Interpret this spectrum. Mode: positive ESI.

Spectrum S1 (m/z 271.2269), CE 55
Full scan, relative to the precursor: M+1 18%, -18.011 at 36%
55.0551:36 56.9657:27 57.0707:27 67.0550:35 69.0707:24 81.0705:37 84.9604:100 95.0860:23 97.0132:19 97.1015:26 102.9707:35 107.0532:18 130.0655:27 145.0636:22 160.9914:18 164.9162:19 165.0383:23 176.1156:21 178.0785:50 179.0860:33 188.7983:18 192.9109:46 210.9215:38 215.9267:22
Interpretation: Best ion formula, uncertain: C16H31O3+. This ion alone may not settle the call. Much of the strong signal is not assigned to this ion. Eluted at 10.7 min.

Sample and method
Species: Bacteroides thetaiotaomicron
Acquired on: Thermo Q-Exactive HF
Treatment: 13C-labelled inulin tracer
Material: microbial cells
Method: Fmoc-derivatization-LC-HRMS
Strain: ATCC 29148
Time: 24 h
Sample metadata: sample source: Bacteroides thetaiotaomicron cells
Data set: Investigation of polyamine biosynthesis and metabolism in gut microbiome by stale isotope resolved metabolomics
